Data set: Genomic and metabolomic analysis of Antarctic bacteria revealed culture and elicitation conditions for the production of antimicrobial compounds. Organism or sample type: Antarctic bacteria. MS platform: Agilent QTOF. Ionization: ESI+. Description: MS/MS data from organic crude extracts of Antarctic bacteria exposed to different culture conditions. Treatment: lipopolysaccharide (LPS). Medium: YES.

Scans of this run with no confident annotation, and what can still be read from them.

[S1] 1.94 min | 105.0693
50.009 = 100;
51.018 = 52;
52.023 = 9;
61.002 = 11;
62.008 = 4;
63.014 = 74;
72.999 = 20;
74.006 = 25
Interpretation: Composition C8H9+; not identified further. Some main peaks are unassigned, so the spectrum may be mixed.

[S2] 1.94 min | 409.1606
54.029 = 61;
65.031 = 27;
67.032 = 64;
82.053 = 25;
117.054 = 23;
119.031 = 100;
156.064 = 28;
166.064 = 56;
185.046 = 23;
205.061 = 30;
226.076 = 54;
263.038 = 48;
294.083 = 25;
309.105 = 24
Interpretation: By mass alone: 117.054 C5H9O3+.

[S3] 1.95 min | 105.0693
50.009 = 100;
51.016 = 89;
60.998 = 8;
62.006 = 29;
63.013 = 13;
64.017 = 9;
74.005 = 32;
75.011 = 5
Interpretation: Composition C8H9+; not identified further. Some main peaks are unassigned, so the spectrum may be mixed.

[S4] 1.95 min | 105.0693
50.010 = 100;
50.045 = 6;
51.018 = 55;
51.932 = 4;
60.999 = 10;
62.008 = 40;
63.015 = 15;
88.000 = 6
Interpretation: Composition C8H9+; not identified further. Some main peaks are unassigned, so the spectrum may be mixed.

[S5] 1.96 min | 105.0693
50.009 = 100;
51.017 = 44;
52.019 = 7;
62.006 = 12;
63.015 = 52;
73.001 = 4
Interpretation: Composition C8H9+; not identified further. Some main peaks are unassigned, so the spectrum may be mixed.

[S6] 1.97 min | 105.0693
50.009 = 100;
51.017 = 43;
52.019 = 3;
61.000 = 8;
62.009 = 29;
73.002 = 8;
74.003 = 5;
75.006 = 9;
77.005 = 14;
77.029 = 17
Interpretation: Composition C8H9+; not identified further. Some main peaks are unassigned, so the spectrum may be mixed.

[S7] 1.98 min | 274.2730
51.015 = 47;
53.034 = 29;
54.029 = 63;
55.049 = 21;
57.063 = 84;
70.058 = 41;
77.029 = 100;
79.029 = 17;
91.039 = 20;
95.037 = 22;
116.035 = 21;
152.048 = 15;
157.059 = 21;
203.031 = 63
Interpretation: Tentative composition C16H36NO2+. A better scan would help confirm this. Some main peaks are unassigned, so the spectrum may be mixed.

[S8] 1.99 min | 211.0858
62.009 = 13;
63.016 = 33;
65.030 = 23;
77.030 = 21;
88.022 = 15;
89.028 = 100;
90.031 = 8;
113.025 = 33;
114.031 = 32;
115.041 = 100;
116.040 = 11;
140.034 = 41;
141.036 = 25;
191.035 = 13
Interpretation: Tentative composition C13H11N2O+. A better scan would help confirm this. Some main peaks are unassigned, so the spectrum may be mixed.

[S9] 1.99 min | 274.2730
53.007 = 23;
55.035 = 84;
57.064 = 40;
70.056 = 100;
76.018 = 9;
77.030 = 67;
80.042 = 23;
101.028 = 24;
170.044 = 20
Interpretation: Tentative composition C16H36NO2+. A better scan would help confirm this. Some main peaks are unassigned, so the spectrum may be mixed.

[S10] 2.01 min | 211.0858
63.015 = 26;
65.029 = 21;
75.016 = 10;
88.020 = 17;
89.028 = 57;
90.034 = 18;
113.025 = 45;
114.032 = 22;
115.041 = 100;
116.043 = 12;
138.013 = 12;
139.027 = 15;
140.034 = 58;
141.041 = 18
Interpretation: Tentative composition C13H11N2O+. A better scan would help confirm this. Some main peaks are unassigned, so the spectrum may be mixed.

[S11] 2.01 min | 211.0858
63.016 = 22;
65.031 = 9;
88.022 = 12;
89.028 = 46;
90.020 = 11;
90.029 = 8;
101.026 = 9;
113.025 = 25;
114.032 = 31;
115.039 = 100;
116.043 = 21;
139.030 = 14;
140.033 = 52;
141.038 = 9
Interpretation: Tentative composition C13H11N2O+. A better scan would help confirm this. Some main peaks are unassigned, so the spectrum may be mixed.

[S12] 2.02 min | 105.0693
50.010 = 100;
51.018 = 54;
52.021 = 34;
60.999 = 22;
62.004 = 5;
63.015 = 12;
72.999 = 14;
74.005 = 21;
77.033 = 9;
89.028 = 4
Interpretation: Composition C8H9+; not identified further. Some main peaks are unassigned, so the spectrum may be mixed.

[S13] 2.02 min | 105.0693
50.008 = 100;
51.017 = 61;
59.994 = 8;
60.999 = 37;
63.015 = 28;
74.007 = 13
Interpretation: Composition C8H9+; not identified further. Some main peaks are unassigned, so the spectrum may be mixed.

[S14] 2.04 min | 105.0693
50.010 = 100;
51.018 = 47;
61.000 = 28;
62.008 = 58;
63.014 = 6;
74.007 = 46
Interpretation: Composition C8H9+; not identified further. Some main peaks are unassigned, so the spectrum may be mixed.

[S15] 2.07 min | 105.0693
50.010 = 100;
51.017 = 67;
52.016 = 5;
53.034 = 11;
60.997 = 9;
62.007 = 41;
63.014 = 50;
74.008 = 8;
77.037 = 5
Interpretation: Composition C8H9+; not identified further. Some main peaks are unassigned, so the spectrum may be mixed.

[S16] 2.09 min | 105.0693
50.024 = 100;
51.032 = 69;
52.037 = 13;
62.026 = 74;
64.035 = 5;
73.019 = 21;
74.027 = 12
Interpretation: Tentative composition C8H9+. Some main peaks are unassigned, so the spectrum may be mixed.

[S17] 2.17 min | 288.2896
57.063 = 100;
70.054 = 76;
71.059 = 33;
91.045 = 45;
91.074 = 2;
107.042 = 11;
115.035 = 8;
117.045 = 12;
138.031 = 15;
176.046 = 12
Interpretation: Composition C17H38NO2+; not identified further. A better scan would help confirm this. Some main peaks are unassigned, so the spectrum may be mixed.

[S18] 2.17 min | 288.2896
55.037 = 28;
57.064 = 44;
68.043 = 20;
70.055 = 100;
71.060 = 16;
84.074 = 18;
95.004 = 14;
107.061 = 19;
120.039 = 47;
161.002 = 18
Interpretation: Composition C17H38NO2+; not identified further. A better scan would help confirm this. Some main peaks are unassigned, so the spectrum may be mixed.

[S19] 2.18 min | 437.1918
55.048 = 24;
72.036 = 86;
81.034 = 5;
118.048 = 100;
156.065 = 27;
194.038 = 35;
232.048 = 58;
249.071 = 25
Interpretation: Tentative composition C24H30NaO6+. A better scan would help confirm this.

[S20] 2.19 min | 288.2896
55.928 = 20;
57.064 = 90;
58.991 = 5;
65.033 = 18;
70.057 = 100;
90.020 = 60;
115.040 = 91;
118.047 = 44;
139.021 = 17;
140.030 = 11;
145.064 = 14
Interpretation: Composition C17H38NO2+; not identified further. A better scan would help confirm this. Some main peaks are unassigned, so the spectrum may be mixed.

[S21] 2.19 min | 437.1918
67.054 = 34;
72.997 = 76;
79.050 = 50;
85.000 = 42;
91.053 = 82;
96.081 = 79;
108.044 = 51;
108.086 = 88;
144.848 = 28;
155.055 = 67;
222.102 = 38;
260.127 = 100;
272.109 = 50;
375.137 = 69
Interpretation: Tentative composition C24H30NaO6+. A better scan would help confirm this. Some main peaks are unassigned, so the spectrum may be mixed.

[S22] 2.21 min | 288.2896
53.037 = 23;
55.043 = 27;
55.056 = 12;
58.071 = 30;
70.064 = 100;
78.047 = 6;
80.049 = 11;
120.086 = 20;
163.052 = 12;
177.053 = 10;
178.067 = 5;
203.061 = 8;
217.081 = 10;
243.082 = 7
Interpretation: Composition C17H38NO2+; not identified further. Likely class: Fatty Acyls. A better scan would help confirm this. (p = 0.93).
Peaks:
  53.037 C4H5+

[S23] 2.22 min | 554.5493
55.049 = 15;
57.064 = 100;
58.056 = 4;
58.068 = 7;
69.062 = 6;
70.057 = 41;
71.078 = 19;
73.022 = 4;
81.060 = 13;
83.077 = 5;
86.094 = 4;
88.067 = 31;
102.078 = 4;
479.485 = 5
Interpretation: Tentative composition C35H72NO3+. A better scan would help confirm this. Some main peaks are unassigned, so the spectrum may be mixed.

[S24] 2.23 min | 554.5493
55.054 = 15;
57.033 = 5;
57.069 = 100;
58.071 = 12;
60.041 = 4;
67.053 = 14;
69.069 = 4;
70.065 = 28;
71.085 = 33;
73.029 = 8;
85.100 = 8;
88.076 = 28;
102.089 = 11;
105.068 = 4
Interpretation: Tentative composition C35H72NO3+. (p = 0.88).
Peaks:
  85.100 C6H13+
  73.029 C3H5O2+
  71.085 C5H11+
  69.069 C5H9+
  67.053 C5H7+
  57.069 C4H9+
  57.033 C3H5O+
  55.054 C4H7+

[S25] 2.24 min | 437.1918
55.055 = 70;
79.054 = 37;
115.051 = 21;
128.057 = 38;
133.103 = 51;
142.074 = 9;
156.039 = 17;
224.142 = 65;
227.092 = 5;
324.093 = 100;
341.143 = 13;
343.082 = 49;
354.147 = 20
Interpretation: Tentative composition C24H30NaO6+. A better scan would help confirm this. (p = 0.85).
Candidates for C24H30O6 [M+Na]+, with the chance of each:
  Eplerenone, COC(=O)C1CC2=CC(=O)CCC2(C)C23OC2CC2(C)C(CCC24CCC(=O)O4)C13: 24%
  none of these: 76%
Peaks:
  227.092 C11H15O5+
  79.054 C6H7+
  55.055 C4H7+

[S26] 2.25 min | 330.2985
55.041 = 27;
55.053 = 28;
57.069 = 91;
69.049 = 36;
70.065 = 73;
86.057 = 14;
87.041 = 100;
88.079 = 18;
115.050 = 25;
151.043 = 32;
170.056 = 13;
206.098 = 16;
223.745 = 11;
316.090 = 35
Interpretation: Composition C19H40NO3+; not identified further. A better scan would help confirm this. Some main peaks are unassigned, so the spectrum may be mixed.

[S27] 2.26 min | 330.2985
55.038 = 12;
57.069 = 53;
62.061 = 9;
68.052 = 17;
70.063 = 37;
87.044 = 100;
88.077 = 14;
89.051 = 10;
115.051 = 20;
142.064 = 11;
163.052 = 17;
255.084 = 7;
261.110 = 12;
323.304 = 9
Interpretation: Composition C19H40NO3+; not identified further. A better scan would help confirm this. (p = 0.96).
Peaks:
  87.044 C4H7O2+
  70.063 C4H8N+
  62.061 C2H8NO+
  57.069 C4H9+

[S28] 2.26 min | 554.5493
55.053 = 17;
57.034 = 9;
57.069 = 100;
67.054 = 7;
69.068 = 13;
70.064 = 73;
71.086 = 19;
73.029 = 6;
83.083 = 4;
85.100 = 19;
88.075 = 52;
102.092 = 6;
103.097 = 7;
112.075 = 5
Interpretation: Tentative composition C35H72NO3+. (p = 0.88).
Peaks:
  85.100 C6H13+
  73.029 C3H5O2+
  71.086 C5H11+
  67.054 C5H7+
  57.069 C4H9+
  57.034 C3H5O+
  55.053 C4H7+

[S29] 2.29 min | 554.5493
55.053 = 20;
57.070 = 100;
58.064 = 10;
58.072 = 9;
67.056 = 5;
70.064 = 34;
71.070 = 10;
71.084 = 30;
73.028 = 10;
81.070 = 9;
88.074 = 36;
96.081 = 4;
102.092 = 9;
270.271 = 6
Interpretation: Tentative composition C35H72NO3+. (p = 0.88).
Peaks:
  81.070 C6H9+
  73.028 C3H5O2+
  71.084 C5H11+
  57.070 C4H9+
  55.053 C4H7+
